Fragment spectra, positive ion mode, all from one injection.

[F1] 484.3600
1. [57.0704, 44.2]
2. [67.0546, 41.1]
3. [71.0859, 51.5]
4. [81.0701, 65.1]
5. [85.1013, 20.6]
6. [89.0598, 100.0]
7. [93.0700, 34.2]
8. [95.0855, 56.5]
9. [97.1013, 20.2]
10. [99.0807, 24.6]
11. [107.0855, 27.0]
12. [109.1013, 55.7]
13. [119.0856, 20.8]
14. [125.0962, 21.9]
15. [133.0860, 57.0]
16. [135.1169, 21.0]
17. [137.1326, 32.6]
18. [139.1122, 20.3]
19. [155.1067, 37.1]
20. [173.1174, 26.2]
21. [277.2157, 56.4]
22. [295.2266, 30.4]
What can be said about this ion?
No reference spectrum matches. No confident formula. Small ions: 139.1122 C9H15O+, 137.1326 C10H17+, 135.1169 C10H15+, 119.0856 C9H11+, 109.1013 C8H13+, 107.0855 C8H11+, 99.0807 C6H11O+, 97.1013 C7H13+, 95.0855 C7H11+, 93.0700 C7H9+, 89.0598 C4H9O2+, 85.1013 C6H13+, 81.0701 C6H9+, 71.0859 C5H11+, 67.0546 C5H7+, 57.0704 C4H9+. RT = 330 s

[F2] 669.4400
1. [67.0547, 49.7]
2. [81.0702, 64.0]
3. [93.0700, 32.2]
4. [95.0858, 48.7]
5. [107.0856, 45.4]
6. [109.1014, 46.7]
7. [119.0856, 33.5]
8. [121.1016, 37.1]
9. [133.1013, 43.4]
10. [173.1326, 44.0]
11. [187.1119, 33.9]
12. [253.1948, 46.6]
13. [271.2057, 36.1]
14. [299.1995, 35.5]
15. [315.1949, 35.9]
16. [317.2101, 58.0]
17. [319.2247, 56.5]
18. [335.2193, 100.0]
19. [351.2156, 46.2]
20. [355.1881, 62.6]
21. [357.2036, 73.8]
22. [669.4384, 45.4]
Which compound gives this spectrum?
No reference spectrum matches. No confident formula. Small ions: 173.1326 C13H17+, 133.1013 C10H13+, 121.1016 C9H13+, 119.0856 C9H11+, 109.1014 C8H13+, 107.0856 C8H11+, 95.0858 C7H11+, 93.0700 C7H9+, 81.0702 C6H9+, 67.0547 C5H7+. RT = 335 s

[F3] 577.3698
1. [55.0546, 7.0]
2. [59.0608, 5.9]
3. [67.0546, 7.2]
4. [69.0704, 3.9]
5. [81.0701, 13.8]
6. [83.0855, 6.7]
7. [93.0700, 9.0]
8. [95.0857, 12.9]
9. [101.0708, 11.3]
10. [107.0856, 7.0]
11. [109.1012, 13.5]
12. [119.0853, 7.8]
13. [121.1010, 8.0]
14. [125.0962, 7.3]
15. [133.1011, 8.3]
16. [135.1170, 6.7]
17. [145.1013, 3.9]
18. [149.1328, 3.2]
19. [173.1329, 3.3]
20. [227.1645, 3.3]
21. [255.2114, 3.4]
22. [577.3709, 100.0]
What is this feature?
[M+K]+ of C28H58O9; a weak lead is Octaethylene glycol monododecyl ether, CCCCCCCCCCCCOCCOCCOCCOCCOCCOCCOCCOCCO or something close to it. Another ion of the same compound would help confirm this. (p = 0.56). RT = 335 s.
Peak assignments: 55.0546 = C4H7+ | 67.0546 = C5H7+ | 69.0704 = C5H9+ | 81.0701 = C6H9+ | 83.0855 = C6H11+ | 93.0700 = C7H9+ | 95.0857 = C7H11+ | 107.0856 = C8H11+ | 109.1012 = C8H13+ | 119.0853 = C9H11+ | 121.1010 = C9H13+ | 125.0962 = C8H13O+ | 133.1011 = C10H13+ | 135.1170 = C10H15+ | 145.1013 = C11H13+ | 149.1328 = C11H17+ | 173.1329 = C13H17+ | 227.1645 = C13H23O3+ | 255.2114 = C19H27+ | 577.3709 = precursor

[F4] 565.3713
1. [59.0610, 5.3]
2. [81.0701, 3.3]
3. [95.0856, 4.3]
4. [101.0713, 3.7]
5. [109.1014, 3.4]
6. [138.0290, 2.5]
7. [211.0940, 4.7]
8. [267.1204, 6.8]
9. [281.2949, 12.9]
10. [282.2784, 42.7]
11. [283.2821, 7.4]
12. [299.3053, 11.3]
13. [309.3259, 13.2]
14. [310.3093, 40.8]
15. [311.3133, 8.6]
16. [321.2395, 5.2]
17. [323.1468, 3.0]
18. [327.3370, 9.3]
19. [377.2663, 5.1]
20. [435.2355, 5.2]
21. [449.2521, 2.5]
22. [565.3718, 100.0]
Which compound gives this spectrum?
Tentative composition C30H54NaO8+. Another ion of the same compound would help confirm this. Much of the strong signal is not assigned to this ion. RT = 333 s

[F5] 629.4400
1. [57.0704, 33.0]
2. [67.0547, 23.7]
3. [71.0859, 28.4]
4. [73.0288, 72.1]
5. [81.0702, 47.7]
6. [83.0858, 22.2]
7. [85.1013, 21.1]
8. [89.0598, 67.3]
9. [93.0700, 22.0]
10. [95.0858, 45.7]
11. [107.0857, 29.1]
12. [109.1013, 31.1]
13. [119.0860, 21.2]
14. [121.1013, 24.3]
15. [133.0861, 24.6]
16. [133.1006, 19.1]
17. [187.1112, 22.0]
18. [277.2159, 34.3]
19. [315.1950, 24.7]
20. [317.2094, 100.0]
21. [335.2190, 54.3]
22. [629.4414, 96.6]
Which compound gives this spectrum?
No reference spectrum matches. No confident formula. Small ions: 133.1006 C10H13+, 121.1013 C9H13+, 119.0860 C9H11+, 109.1013 C8H13+, 107.0857 C8H11+, 95.0858 C7H11+, 93.0700 C7H9+, 89.0598 C4H9O2+, 85.1013 C6H13+, 83.0858 C6H11+, 81.0702 C6H9+, 73.0288 C3H5O2+, 71.0859 C5H11+, 67.0547 C5H7+, 57.0704 C4H9+. RT = 334 s

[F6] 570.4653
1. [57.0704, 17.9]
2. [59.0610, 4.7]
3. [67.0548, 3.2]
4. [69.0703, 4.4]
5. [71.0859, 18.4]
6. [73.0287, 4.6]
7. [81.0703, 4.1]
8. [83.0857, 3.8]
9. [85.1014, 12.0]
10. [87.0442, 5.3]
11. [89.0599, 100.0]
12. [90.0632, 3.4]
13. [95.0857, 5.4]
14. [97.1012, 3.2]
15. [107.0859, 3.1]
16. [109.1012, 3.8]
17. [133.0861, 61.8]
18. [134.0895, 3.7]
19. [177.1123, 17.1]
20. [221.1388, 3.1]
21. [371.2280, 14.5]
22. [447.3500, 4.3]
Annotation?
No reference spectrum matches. No confident formula. Small ions: 95.0857 C7H11+, 89.0599 C4H9O2+, 87.0442 C4H7O2+, 85.1014 C6H13+, 71.0859 C5H11+, 57.0704 C4H9+. RT = 333 s

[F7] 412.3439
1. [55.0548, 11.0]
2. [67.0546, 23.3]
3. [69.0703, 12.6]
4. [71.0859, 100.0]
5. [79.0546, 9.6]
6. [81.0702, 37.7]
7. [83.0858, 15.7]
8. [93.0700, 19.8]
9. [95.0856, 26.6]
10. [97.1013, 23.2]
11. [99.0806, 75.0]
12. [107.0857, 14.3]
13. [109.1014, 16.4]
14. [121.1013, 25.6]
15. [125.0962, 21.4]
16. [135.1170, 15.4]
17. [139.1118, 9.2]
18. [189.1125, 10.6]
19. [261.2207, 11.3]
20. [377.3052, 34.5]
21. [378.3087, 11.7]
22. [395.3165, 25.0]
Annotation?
A weak lead: FA 24:3;O2, C24H42O4, [M+NH4]+. (p = 0.63). RT = 335 s.
Peak assignments: 55.0548 = C4H7+ | 67.0546 = C5H7+ | 69.0703 = C5H9+ | 71.0859 = C5H11+ | 79.0546 = C6H7+ | 81.0702 = C6H9+ | 83.0858 = C6H11+ | 93.0700 = C7H9+ | 95.0856 = C7H11+ | 97.1013 = C7H13+ | 99.0806 = C6H11O+ | 107.0857 = C8H11+ | 109.1014 = C8H13+ | 121.1013 = C9H13+ | 125.0962 = C8H13O+ | 135.1170 = C10H15+ | 139.1118 = C9H15O+ | 189.1125 = C9H17O4+ | 377.3052 = C24H41O3+ loss of H2O + NH3 | 395.3165 = C24H43O4+ loss of NH3

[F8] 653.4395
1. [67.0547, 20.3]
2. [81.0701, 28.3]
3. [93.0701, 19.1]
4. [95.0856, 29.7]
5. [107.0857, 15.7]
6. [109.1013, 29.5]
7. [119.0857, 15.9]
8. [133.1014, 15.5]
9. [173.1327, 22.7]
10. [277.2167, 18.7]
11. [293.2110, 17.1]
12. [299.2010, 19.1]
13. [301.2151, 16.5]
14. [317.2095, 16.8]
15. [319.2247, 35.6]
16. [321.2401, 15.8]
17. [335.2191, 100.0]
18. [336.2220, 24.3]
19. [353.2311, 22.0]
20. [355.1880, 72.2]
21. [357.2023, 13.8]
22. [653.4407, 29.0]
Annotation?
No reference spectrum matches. Tentative formulas, best first: C38H62NaO7+, score 0.11. Small ions: 173.1327 C13H17+, 133.1014 C10H13+, 119.0857 C9H11+, 109.1013 C8H13+, 107.0857 C8H11+, 95.0856 C7H11+, 93.0701 C7H9+, 81.0701 C6H9+, 67.0547 C5H7+. RT = 336 s

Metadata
Mass spectrometer: Q Exactive
This injection: material: bedding; run type: medium control
Title: ONR RatStudy
Repository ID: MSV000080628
